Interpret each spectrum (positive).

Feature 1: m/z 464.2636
100.0750  31 "C5H10NO+"
101.0586  14
117.0689  21
119.0844  15
134.0952  14
135.0793  15
180.1004  23
234.1477  649 "C14H20NO2+"
275.0509  13
358.1841  420 "C17H28NO7+"
391.1912  21
446.2447  24
464.2609  999 "precursor"
Call: Ion formula probably C25H38NO7+. Confidence 0.54. tR 4.7 min.

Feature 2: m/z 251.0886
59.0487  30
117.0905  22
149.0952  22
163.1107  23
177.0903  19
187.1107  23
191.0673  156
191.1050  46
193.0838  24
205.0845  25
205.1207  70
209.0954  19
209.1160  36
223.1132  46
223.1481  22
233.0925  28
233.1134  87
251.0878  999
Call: Composition C11H16NaO5+; not identified further. Another ion of the same compound would help confirm this. tR 4.5 min.

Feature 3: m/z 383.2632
57.0337  227 "C3H5O+"
59.0494  490 "C3H7O+"
73.0281  121 "C3H5O2+"
75.0436  636 "C3H7O2+"
89.0592  534 "C4H9O2+"
91.0384  109 "C3H7O3+"
97.0642  127 "C6H9O+"
99.0802  130 "C6H11O+"
103.0748  532 "C5H11O2+"
115.0748  353 "C6H11O2+"
117.0905  286 "C6H13O2+"
121.0640  142 "C8H9O+"
133.0854  999 "C6H13O3+"
147.1009  246 "C7H15O3+"
173.1163  148 "C9H17O3+"
191.1273  206 "C9H19O4+"
259.1325  138
365.1716  117
Call: Ion C18H39O8+, likely [M+H]+ of C18H38O8; structure open. Confidence 0.82. tR 4.8 min.

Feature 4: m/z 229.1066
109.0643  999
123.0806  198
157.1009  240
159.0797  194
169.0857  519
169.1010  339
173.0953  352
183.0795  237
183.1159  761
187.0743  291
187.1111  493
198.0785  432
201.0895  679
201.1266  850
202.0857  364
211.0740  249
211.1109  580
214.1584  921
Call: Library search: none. No confident formula. Precursor loses C2H4O2 to 169.0857. Low-mass fragments fit 109.0643 C7H9O+. tR 4.6 min.

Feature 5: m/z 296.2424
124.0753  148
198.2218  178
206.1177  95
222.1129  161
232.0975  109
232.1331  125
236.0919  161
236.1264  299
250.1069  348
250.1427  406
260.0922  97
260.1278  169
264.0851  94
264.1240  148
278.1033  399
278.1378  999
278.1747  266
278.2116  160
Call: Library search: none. No confident formula. tR 4.2 min.

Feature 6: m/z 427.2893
57.0331  247 "C3H5O+"
59.0487  646 "C3H7O+"
73.0279  170 "C3H5O2+"
75.0436  463 "C3H7O2+"
83.0486  204 "C5H7O+"
89.0592  775 "C4H9O2+"
99.0798  142 "C6H11O+"
101.0590  270 "C5H9O2+"
103.0748  999 "C5H11O2+"
113.0591  140 "C6H9O2+"
115.0748  515 "C6H11O2+"
117.0903  245 "C6H13O2+"
133.0855  967 "C6H13O3+"
147.1011  426 "C7H15O3+"
161.1165  148 "C8H17O3+"
173.1167  261 "C9H17O3+"
177.1121  115 "C8H17O4+"
191.1276  123 "C9H19O4+"
Call: Ion formula probably C20H43O9+. A better scan would help confirm this. Confidence 0.73. tR 4.9 min.
Structure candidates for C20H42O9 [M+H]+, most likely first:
- CCOC(COCC(OC)(OCC)C(C)(O)C(O)CC)(OC)C(C)(O)C(O)CC: 19%
- CC(O)COCC(CO)(COCC(C)OCC(C)O)COCC(C)OCC(C)O: 7%
- none of these: 74%

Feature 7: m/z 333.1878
315.1001  24
315.1768  484 "C14H28NaO6+ (loss of H2O)"
316.1808  50
333.1871  999 "precursor"
Call: Ion C14H30NaO7+, likely [M+Na]+ of C14H30O7; structure open. Another ion of the same compound would help confirm this. Confidence 0.88. tR 4.1 min.

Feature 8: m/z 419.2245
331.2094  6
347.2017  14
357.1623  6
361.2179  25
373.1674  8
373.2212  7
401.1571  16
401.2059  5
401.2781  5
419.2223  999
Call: Ion C18H36NaO9+, likely [M+Na]+ of C18H36O9; structure open. tR 4.9 min.

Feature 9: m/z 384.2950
59.0487  397 "C3H7O+"
89.0592  501 "C4H9O2+"
101.0593  133 "C5H9O2+"
103.0748  999 "C5H11O2+"
117.0905  272 "C6H13O2+"
147.1010  531 "C7H15O3+"
161.1166  373 "C8H17O3+"
205.1430  170 "C10H21O4+"
219.1572  84
223.1527  171 "C10H23O5+"
266.2307  163
281.1931  116
283.2363  124
284.2404  272
303.1564  86
339.2354  211 "C16H35O7+ (loss of C2H7N)"
366.1450  193
366.2491  115
Call: Ion C18H42NO7+, likely [M+NH4]+ of C18H38O7; structure open. Confidence 0.77. tR 4.5 min.

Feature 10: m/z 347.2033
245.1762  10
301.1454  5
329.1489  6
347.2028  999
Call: Ion formula probably C15H32NaO7+. Another ion of the same compound would help confirm this. tR 4.2 min.

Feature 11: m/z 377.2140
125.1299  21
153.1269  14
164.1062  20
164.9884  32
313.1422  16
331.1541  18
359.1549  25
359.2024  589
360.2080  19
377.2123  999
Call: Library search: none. Tentative formulas, best first: C22H33O3S+ (37% of fragment height). Precursor loses H2O to 359.2024. tR 4.5 min.

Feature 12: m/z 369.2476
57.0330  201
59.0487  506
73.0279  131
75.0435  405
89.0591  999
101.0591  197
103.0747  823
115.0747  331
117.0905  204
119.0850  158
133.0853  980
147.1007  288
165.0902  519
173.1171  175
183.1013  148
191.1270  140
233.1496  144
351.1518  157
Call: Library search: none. Tentative formulas, best first: C17H37O8+ (82% of fragment height). The first would be C17H36O8 as [M+H]+. Under C17H37O8+: peaks explained: 191.1270 C9H19O4+, 183.1013 C10H15O3+, 173.1171 C9H17O3+, 165.0902 C10H13O2+, 147.1007 C7H15O3+, 133.0853 C6H13O3+, 119.0850 C9H11+, 117.0905 C6H13O2+, 115.0747 C6H11O2+, 103.0747 C5H11O2+, 101.0591 C5H9O2+, 89.0591 C4H9O2+, 75.0435 C3H7O2+, 73.0279 C3H5O2+, 59.0487 C3H7O+, 57.0330 C3H5O+. tR 4.3 min.

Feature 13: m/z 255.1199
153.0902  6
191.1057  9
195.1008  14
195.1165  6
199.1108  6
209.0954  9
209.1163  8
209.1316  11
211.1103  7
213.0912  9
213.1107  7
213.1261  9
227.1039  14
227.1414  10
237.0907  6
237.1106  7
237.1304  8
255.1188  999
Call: Ion formula probably C11H20NaO5+. The call may need more than this one scan. tR 4.7 min.

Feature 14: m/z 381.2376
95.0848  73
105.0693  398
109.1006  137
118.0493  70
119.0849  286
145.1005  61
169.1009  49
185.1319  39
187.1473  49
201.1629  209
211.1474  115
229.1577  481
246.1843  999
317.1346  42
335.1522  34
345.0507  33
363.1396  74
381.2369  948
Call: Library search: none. Tentative formulas, best first: C20H33N2O5+ (72% of fragment height). Low-mass fragments fit 145.1005 C11H13+, 119.0849 C9H11+, 118.0493 C4H8NO3+, 109.1006 C8H13+, 105.0693 C8H9+, 95.0848 C7H11+. tR 4.7 min.

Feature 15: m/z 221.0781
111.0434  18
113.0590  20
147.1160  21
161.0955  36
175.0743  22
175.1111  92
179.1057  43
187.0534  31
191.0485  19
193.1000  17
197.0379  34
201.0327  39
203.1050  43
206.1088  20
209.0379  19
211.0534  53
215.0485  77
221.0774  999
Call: Ion formula probably C10H14NaO4+. The call may need more than this one scan. tR 4.4 min.

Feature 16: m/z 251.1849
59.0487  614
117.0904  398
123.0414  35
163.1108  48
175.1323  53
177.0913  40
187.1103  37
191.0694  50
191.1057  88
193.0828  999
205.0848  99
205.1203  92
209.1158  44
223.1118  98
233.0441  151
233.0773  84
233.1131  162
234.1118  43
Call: Ion formula probably C12H27O5+. tR 4.1 min.

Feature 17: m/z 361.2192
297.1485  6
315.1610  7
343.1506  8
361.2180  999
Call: Composition C16H34NaO7+; not identified further. Another ion of the same compound would help confirm this. tR 4.7 min.

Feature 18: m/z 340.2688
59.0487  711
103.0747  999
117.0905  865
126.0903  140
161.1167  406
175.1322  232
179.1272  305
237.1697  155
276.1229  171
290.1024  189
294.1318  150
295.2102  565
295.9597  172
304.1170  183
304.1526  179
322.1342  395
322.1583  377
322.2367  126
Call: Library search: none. No confident formula. Precursor loses C2H7N to 295.2102. Low-mass fragments fit 126.0903 C7H12NO+, 117.0905 C6H13O2+, 103.0747 C5H11O2+, 59.0487 C3H7O+. tR 4.3 min.

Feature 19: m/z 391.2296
373.2184  646 "C15H29N6O5+ (loss of H2O)"
374.2231  83
391.2284  999 "precursor"
Call: Likely OCCN(CCO)c1nc(N(CCO)CCO)nc(N(CCO)CCO)n1 (C15H30N6O6, [M+H]+). Confidence 0.70. tR 4.9 min.
Structure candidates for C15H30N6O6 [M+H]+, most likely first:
- OCCN(CCO)c1nc(N(CCO)CCO)nc(N(CCO)CCO)n1: 70%
- none of these: 30%

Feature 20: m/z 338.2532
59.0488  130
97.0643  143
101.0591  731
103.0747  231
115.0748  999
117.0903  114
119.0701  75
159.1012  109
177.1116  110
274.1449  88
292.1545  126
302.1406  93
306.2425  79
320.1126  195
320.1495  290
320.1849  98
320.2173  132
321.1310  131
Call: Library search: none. Tentative formulas, best first: C16H36NO6+ (58% of fragment height). The first would be C16H32O6 as [M+NH4]+. Under C16H36NO6+: peaks explained: 177.1116 C8H17O4+, 159.1012 C8H15O3+, 119.0701 C5H11O3+, 117.0903 C6H13O2+, 115.0748 C6H11O2+, 103.0747 C5H11O2+, 101.0591 C5H9O2+, 97.0643 C6H9O+, 59.0488 C3H7O+. tR 4.4 min.

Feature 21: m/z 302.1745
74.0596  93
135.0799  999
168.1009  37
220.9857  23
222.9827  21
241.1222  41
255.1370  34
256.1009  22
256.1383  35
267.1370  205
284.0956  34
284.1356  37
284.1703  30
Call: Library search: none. Tentative formulas, best first: C18H24NO3+ (51% of fragment height). The first would be C18H23NO3 as [M+H]+. Under C18H24NO3+: peaks explained: 267.1370 C18H19O2+, 135.0799 C9H11O+, 74.0596 C3H8NO+. Precursor loses H2O + NH3 to 267.1370. tR 5.0 min.

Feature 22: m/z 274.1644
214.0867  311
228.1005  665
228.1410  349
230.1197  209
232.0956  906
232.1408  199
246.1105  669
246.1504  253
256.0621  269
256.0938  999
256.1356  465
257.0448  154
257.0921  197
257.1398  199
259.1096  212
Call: Composition C13H24NO5+; not identified further. A better scan would help confirm this. tR 4.6 min.

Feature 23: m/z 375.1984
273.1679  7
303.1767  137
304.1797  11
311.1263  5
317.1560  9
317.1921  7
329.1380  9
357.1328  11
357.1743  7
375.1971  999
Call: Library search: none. Tentative formulas, best first: C22H31O3S+ (60% of fragment height); C16H32NaO8+ (58% of fragment height). Under C22H31O3S+: fragments: 317.1921 C20H29OS+, 317.1560 C19H25O2S+, 303.1767 C19H27OS+. tR 4.7 min.

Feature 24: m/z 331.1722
259.1509  151 "C11H24NaO5+ (loss of C3H4O2)"
260.1541  14
273.1301  22 "C11H22NaO6+ (loss of C3H6O)"
285.1486  5
331.1716  999 "precursor"
Call: Ion formula probably C14H28NaO7+. Confidence 0.68. tR 4.4 min.

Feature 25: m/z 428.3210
59.0488  370 "C3H7O+"
75.0435  72 "C3H7O2+"
89.0592  524 "C4H9O2+"
101.0592  137 "C5H9O2+"
103.0748  999 "C5H11O2+"
115.0751  121 "C6H11O2+"
117.0906  149 "C6H13O2+"
133.0853  436 "C6H13O3+"
147.1011  763 "C7H15O3+"
161.1164  271 "C8H17O3+"
191.1266  93 "C9H19O4+"
205.1423  160 "C10H21O4+"
244.1540  341
347.1461  80
365.1560  94
383.2616  75 "C18H39O8+ (loss of C2H7N)"
384.1373  71
410.1579  146
Call: Ion formula probably C20H46NO8+. The call may need more than this one scan. Confidence 0.65. tR 4.7 min.

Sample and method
Source given for the study: environmental samples
Acquired on: LTQ Orbitrap Elite
Material: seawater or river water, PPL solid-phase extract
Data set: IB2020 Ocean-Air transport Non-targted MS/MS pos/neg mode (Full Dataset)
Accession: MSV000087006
